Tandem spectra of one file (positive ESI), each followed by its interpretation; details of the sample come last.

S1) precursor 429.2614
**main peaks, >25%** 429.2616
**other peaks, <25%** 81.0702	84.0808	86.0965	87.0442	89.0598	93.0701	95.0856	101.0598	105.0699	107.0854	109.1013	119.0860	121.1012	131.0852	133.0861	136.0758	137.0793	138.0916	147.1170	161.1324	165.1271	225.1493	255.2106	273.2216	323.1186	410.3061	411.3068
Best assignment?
Small ions: 161.1324 C12H17+, 147.1170 C11H15+, 138.0916 C8H12NO+, 136.0758 C8H10NO+, 131.0852 C10H11+, 121.1012 C9H13+, 119.0860 C9H11+, 109.1013 C8H13+, 107.0854 C8H11+, 105.0699 C8H9+, 101.0598 C5H9O2+, 95.0856 C7H11+, 93.0701 C7H9+, 89.0598 C4H9O2+, 87.0442 C4H7O2+, 86.0965 C5H12N+, 84.0808 C5H10N+, 81.0702 C6H9+. Possible markers: 136.0758 (tyrosine immonium), 89.0598 (polyethylene glycol unit). Retention 4.6 min.

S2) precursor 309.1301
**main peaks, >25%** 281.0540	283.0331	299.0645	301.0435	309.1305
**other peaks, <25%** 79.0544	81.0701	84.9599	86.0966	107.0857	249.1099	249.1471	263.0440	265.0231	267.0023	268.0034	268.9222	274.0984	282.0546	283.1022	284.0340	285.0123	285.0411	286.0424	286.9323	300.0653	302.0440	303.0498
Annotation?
Losses from the precursor: C2H4O2 to 249.1099. Small ions: 107.0857 C8H11+, 81.0701 C6H9+, 79.0544 C6H7+. Retention 4.6 min.

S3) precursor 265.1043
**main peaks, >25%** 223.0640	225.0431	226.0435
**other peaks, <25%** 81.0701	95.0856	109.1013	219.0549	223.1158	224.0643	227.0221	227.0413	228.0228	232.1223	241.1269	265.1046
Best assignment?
Reads as siloxane background ion. Retention 4.6 min.

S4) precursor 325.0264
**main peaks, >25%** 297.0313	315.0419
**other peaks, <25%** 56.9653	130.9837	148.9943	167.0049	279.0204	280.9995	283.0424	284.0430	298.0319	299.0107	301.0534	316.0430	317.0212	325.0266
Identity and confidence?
Likely calcium adduct ion: CaC9H17O8S+. Retention 4.6 min.

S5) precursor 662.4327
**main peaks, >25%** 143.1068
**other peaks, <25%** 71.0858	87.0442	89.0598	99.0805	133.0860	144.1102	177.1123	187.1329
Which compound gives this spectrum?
Likely CCCCCC(=O)OCCOCCOCCOCCOCCOCCOCCOCCOCCOCCOCCOCCO (C30H60O14, [M+NH4]+). Likely class: Fatty Acyls. Retention 4.6 min.
Chance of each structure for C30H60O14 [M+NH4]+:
- CCCCCC(=O)OCCOCCOCCOCCOCCOCCOCCOCCOCCOCCOCCOCCO: 0.74
- something else: 0.26
Peak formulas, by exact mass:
- m/z 89.0598 C4H9O2+
- m/z 143.1068 C8H15O2+

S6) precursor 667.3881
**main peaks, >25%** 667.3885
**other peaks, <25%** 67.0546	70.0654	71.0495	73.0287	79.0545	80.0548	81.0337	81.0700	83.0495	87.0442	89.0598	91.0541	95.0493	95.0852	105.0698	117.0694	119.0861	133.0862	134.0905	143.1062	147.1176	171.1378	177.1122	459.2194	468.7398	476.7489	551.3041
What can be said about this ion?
[M+Na]+ of C30H60O14; best candidate, uncertain: CCCCCC(=O)OCCOCCOCCOCCOCCOCCOCCOCCOCCOCCOCCOCCO. Likely class: Fatty Acyls. Another ion of the same compound would help confirm this. Retention 4.6 min.
Peak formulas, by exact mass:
- m/z 67.0546 C5H7+
- m/z 71.0495 C4H7O+
- m/z 73.0287 C3H5O2+
- m/z 79.0545 C6H7+
- m/z 81.0337 C5H5O+
- m/z 81.0700 C6H9+
- m/z 83.0495 C5H7O+
- m/z 87.0442 C4H7O2+
- m/z 89.0598 C4H9O2+
- m/z 91.0541 C7H7+
- m/z 95.0493 C6H7O+
- m/z 95.0852 C7H11+
- m/z 117.0694 C9H9+
- m/z 119.0861 C9H11+
- m/z 147.1176 C11H15+
- m/z 171.1378 C10H19O2+
- m/z 177.1122 C8H17O4+
- m/z 551.3041 C24H48NaO12+
- m/z 667.3885 C30H60NaO14+ precursor

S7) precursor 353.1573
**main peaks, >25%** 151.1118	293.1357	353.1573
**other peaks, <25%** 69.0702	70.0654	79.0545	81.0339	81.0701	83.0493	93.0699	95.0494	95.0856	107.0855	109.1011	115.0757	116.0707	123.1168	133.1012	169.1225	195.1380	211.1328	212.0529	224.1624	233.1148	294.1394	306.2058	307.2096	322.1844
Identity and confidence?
Losses from the precursor: C2H4O2 to 293.1357. Small ions: 151.1118 C10H15O+, 116.0707 C5H10NO2+, 109.1011 C8H13+, 107.0855 C8H11+, 93.0699 C7H9+, 81.0701 C6H9+, 70.0654 C4H8N+. Possible markers: 70.0654 (proline immonium). Retention 4.6 min.

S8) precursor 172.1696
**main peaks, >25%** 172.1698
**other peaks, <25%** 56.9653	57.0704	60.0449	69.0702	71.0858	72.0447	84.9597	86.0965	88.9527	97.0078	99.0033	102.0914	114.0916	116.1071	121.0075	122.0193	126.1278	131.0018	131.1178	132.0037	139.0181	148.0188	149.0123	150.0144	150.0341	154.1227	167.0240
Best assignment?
Likely formula C10H21NO ([M+H]+, ion C10H22NO+). Retention 4.6 min.

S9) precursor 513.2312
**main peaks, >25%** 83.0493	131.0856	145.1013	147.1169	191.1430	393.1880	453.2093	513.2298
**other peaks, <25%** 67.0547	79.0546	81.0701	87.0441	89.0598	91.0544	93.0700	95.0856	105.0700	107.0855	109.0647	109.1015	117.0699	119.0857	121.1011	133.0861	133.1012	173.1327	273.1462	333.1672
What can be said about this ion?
Likely formula C23H38O11 ([M+Na]+, ion C23H38NaO11+). Another ion of the same compound would help confirm this. Retention 4.6 min.
Peak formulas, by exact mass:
- m/z 67.0547 C5H7+
- m/z 79.0546 C6H7+
- m/z 81.0701 C6H9+
- m/z 83.0493 C5H7O+
- m/z 87.0441 C4H7O2+
- m/z 89.0598 C4H9O2+
- m/z 91.0544 C7H7+
- m/z 93.0700 C7H9+
- m/z 95.0856 C7H11+
- m/z 105.0700 C8H9+
- m/z 107.0855 C8H11+
- m/z 109.0647 C7H9O+
- m/z 109.1015 C8H13+
- m/z 117.0699 C9H9+
- m/z 119.0857 C9H11+
- m/z 121.1011 C9H13+
- m/z 131.0856 C10H11+
- m/z 145.1013 C11H13+
- m/z 147.1169 C11H15+
- m/z 173.1327 C13H17+
- m/z 191.1430 C13H19O+
- m/z 273.1462 C15H22NaO3+
- m/z 333.1672 C17H26NaO5+
- m/z 393.1880 C19H30NaO7+
- m/z 453.2093 C21H34NaO9+ loss of C2H4O2
- m/z 513.2298 C23H38NaO11+ precursor

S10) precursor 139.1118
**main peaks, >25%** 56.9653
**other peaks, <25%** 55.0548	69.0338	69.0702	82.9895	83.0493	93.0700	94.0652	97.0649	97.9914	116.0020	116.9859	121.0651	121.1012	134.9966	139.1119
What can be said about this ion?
Ion formula C9H15O+; adduct and structure open. Some main peaks are unassigned, so the spectrum may be mixed. Retention 4.6 min.

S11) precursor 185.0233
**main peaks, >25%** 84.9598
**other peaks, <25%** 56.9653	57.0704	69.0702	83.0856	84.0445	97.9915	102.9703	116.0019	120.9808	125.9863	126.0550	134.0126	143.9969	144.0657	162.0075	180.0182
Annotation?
Likely calcium adduct ion: CaC5H9N2O3+. Retention 4.7 min.

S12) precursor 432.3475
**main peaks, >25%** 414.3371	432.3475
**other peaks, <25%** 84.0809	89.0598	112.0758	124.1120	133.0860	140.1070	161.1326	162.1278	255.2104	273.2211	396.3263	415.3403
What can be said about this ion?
Tentatively CC1CNC2C(C)C3C(CC4C5CCC6CC(O)CCC6(C)C5CCC43C)OC2(O)C1 or a related isomer (C27H45NO3, [M+H]+). Likely class: Steroids and steroid derivatives. Retention 4.7 min.
Chance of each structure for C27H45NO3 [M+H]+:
- CC1CNC2C(C)C3C(CC4C5CCC6CC(O)CCC6(C)C5CCC43C)OC2(O)C1: 0.35
- CC1CNC2(CC1O)OC1CC3C4CCC5CC(O)CCC5(C)C4CCC3(C)C1C2C: 0.06
- Peimine, CC1CCC2N(C1)CC1C3CC4C(CC(O)C5CC(O)CCC54C)C3CCC1C2(C)O: 0.03
- something else: 0.56
Peak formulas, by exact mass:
- m/z 84.0809 C5H10N+
- m/z 112.0758 C6H10NO+
- m/z 140.1070 C8H14NO+
- m/z 161.1326 C12H17+
- m/z 162.1278 C11H16N+
- m/z 273.2211 C19H29O+
- m/z 414.3371 C27H44NO2+ loss of H2O
- m/z 432.3475 C27H46NO3+ precursor

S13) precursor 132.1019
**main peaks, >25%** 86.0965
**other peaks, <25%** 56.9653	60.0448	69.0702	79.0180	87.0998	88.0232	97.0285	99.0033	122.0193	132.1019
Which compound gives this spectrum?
Tentatively Leucine, CC(C)CC(N)C(=O)O or a related isomer (C6H13NO2, [M+H]+). Likely class: Carboxylic acids and derivatives. Retention 4.7 min.
Chance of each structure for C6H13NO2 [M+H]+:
- Leucine, CC(C)CC(N)C(=O)O: 0.50
- Isoleucine, CCC(C)C(N)C(=O)O: 0.08
- Norleucine, CCCCC(N)C(=O)O: 0.03
- something else: 0.39
Peak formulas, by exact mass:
- m/z 69.0702 C5H9+ loss of CH5NO2
- m/z 86.0965 C5H12N+ loss of CH2O2
- m/z 132.1019 C6H14NO2+ precursor

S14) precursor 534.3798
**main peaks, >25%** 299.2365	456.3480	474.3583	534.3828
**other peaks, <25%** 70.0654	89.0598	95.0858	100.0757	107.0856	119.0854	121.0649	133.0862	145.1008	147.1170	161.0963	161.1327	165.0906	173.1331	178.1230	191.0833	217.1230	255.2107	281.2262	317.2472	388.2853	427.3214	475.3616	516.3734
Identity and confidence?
Losses from the precursor: C2H4O2 to 474.3583. Formula candidates: C31H52NO6+, score 0.66. Under C31H52NO6+: main product ions: 474.3583 C29H48NO4+, 456.3480 C29H46NO3+, 427.3214 C28H43O3+, 388.2853 C24H38NO3+, 317.2472 C21H33O2+, 299.2365 C21H31O+, 281.2262 C21H29+, 255.2107 C19H27+, 217.1230 C14H17O2+, 178.1230 C11H16NO+, 173.1331 C13H17+, 165.0906 C10H13O2+, 161.1327 C12H17+, 161.0963 C11H13O+, 147.1170 C11H15+, 145.1008 C11H13+, 121.0649 C8H9O+, 119.0854 C9H11+, 107.0856 C8H11+, 100.0757 C5H10NO+, 95.0858 C7H11+, 70.0654 C4H8N+. Retention 4.7 min.

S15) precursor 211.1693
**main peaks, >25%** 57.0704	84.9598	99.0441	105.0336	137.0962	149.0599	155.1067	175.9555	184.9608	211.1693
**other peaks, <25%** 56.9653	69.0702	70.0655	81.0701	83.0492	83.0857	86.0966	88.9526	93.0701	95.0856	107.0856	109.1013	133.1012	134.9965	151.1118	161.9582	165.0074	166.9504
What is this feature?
Losses from the precursor: C4H8 to 155.1067. Small ions: 155.1067 C9H15O2+, 151.1118 C10H15O+, 137.0962 C9H13O+, 109.1013 C8H13+, 107.0856 C8H11+, 99.0441 C5H7O2+, 95.0856 C7H11+, 93.0701 C7H9+, 83.0857 C6H11+, 83.0492 C5H7O+, 81.0701 C6H9+, 69.0702 C5H9+, 57.0704 C4H9+. Retention 4.7 min.

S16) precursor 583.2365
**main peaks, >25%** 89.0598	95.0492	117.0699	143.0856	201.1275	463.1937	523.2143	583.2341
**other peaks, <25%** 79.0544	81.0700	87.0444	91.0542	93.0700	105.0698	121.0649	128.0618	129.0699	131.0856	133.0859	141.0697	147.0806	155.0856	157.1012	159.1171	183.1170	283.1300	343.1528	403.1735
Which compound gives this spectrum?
Tentative composition C26H40NaO13+. Retention 4.7 min.
Peak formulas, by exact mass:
- m/z 79.0544 C6H7+
- m/z 81.0700 C6H9+
- m/z 87.0444 C4H7O2+
- m/z 89.0598 C4H9O2+
- m/z 91.0542 C7H7+
- m/z 93.0700 C7H9+
- m/z 95.0492 C6H7O+
- m/z 105.0698 C8H9+
- m/z 117.0699 C9H9+
- m/z 121.0649 C8H9O+
- m/z 128.0618 C10H8+•
- m/z 129.0699 C10H9+
- m/z 131.0856 C10H11+
- m/z 141.0697 C11H9+
- m/z 143.0856 C11H11+
- m/z 147.0806 C10H11O+
- m/z 155.0856 C12H11+
- m/z 157.1012 C12H13+
- m/z 159.1171 C12H15+
- m/z 183.1170 C14H15+
- m/z 201.1275 C14H17O+
- m/z 283.1300 C16H20NaO3+
- m/z 343.1528 C18H24NaO5+
- m/z 403.1735 C20H28NaO7+
- m/z 463.1937 C22H32NaO9+
- m/z 523.2143 C24H36NaO11+ loss of C2H4O2
- m/z 583.2341 C26H40NaO13+ precursor

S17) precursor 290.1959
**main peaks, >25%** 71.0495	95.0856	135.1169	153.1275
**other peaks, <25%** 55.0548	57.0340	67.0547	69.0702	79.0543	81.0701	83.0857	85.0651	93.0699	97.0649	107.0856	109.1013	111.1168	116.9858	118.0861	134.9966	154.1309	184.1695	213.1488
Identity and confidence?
Likely formula C14H24O5 ([M+NH4]+, ion C14H28NO5+). Retention 4.7 min.
Peak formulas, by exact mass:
- m/z 57.0340 C3H5O+
- m/z 69.0702 C5H9+
- m/z 71.0495 C4H7O+
- m/z 81.0701 C6H9+
- m/z 83.0857 C6H11+
- m/z 93.0699 C7H9+
- m/z 95.0856 C7H11+
- m/z 97.0649 C6H9O+
- m/z 107.0856 C8H11+
- m/z 109.1013 C8H13+
- m/z 111.1168 C8H15+
- m/z 135.1169 C10H15+
- m/z 153.1275 C10H17O+
- m/z 184.1695 C11H22NO+
- m/z 213.1488 C12H21O3+ loss of C2H7NO2

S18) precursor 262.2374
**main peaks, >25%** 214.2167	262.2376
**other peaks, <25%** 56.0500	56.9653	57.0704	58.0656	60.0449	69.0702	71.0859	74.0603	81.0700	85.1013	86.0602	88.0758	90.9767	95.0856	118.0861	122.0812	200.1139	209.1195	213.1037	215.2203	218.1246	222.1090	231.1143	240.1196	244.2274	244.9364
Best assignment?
Tentative composition C14H32NO3+. Retention 4.7 min.
Chance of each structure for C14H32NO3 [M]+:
- CCCCCCCCCC[N+](O)(CCO)CCO (in silico): 0.10
- CCCCCCCCCC[N+](CO)(CO)CCO (in silico): 0.04
- something else: 0.86
Peak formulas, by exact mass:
- m/z 56.0500 C3H6N+
- m/z 57.0704 C4H9+
- m/z 58.0656 C3H8N+
- m/z 71.0859 C5H11+
- m/z 74.0603 C3H8NO+
- m/z 88.0758 C4H10NO+
- m/z 95.0856 C7H11+
- m/z 118.0861 C5H12NO2+
- m/z 122.0812 C4H12NO3+
- m/z 214.2167 C13H28NO+ loss of CH4O2
- m/z 244.2274 C14H30NO2+ loss of H2O
- m/z 262.2376 C14H32NO3+ precursor

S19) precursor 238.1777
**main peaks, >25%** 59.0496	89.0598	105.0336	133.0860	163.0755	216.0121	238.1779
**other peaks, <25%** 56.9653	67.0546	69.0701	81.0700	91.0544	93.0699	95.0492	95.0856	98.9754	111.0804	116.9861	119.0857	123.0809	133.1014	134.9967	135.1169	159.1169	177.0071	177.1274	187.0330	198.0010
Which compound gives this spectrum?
Tentative composition C12H25NNaO2+. Another ion of the same compound would help confirm this. Retention 4.7 min.

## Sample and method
Source: Homo sapiens
Instrument: Q Exactive
Study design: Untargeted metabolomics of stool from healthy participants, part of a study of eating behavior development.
Sample metadata: clinical group: healthy; extract: ethanol-water (9:1); method: C18 RP-UHPLC, Q Exactive, positive mode; material: stool
Data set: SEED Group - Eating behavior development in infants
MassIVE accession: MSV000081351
